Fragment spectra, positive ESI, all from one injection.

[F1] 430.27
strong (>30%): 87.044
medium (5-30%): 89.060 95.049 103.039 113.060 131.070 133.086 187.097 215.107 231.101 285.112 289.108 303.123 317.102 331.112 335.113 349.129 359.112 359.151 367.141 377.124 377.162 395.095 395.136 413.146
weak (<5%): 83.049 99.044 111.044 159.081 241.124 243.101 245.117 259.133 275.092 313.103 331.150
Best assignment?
Small ions: 133.086 C6H13O3+, 131.070 C6H11O3+, 113.060 C6H9O2+, 103.039 C4H7O3+, 95.049 C6H7O+, 89.060 C4H9O2+, 87.044 C4H7O2+. Possible markers: 89.060 (polyethylene glycol unit). Formula: undetermined. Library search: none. Eluted at 216 s.

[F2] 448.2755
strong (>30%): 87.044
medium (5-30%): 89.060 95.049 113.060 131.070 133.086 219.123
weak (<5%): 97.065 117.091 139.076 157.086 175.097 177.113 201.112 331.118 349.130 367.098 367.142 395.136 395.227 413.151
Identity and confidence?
Small ions: 133.086 C6H13O3+, 131.070 C6H11O3+, 113.060 C6H9O2+, 95.049 C6H7O+, 89.060 C4H9O2+, 87.044 C4H7O2+. Possible markers: 89.060 (polyethylene glycol unit). Formula: undetermined. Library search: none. Eluted at 215 s.

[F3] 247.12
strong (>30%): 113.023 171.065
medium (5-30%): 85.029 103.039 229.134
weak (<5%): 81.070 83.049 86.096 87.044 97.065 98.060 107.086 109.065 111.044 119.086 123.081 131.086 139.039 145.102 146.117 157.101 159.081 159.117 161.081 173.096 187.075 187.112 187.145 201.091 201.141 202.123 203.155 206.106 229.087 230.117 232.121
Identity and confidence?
Small ions: 85.029 C4H5O2+. Formula: undetermined. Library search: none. Eluted at 214 s.

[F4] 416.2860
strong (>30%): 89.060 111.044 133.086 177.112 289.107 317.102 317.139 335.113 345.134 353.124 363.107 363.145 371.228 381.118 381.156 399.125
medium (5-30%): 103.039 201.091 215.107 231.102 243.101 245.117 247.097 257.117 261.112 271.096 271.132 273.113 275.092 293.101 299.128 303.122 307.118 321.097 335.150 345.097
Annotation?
Small ions: 133.086 C6H13O3+, 111.044 C6H7O2+, 103.039 C4H7O3+, 89.060 C4H9O2+. Possible markers: 133.086 (polyethylene glycol unit), 89.060 (polyethylene glycol unit). Formula: undetermined. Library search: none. Eluted at 216 s.

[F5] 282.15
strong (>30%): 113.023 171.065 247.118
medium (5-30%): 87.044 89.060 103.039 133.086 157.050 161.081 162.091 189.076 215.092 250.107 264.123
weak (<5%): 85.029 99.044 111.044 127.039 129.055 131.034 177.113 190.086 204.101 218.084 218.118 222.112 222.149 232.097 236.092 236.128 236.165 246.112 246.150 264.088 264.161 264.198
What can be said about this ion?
Small ions: 161.081 C7H13O4+, 133.086 C6H13O3+, 103.039 C4H7O3+, 89.060 C4H9O2+, 87.044 C4H7O2+. Formula: undetermined. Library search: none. Eluted at 214 s.

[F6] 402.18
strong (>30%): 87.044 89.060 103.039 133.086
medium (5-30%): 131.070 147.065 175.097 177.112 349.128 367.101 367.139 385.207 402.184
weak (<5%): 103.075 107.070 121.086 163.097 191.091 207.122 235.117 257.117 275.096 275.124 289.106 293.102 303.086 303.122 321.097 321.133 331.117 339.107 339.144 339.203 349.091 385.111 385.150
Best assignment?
Probably not a sample metabolite as such: calcium adduct ion, CaC17H32NO7+. This scan alone may not settle the call. Confidence 0.84. Eluted at 217 s.

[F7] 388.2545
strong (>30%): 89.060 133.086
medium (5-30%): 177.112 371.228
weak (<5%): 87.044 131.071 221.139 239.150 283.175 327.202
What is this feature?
Small ions: 133.086 C6H13O3+, 89.060 C4H9O2+. Possible markers: 133.086 (polyethylene glycol unit), 89.060 (polyethylene glycol unit). Formula: undetermined. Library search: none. Eluted at 215 s.

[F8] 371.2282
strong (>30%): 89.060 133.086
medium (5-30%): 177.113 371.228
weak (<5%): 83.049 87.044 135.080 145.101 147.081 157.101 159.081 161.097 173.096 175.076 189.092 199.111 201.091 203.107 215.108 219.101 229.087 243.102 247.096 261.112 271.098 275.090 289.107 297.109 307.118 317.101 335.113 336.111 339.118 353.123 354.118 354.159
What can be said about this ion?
Small ions: 133.086 C6H13O3+, 89.060 C4H9O2+. Possible markers: 133.086 (polyethylene glycol unit), 89.060 (polyethylene glycol unit). Formula: undetermined. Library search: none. Eluted at 216 s.

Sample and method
Source given for the study: environmental samples
MS platform: Q Exactive
Study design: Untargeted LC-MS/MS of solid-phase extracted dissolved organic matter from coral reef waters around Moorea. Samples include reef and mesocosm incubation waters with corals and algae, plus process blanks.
Setting: coral reef, Moorea
Material: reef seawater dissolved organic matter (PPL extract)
Extract: solid-phase extraction (PPL)
Data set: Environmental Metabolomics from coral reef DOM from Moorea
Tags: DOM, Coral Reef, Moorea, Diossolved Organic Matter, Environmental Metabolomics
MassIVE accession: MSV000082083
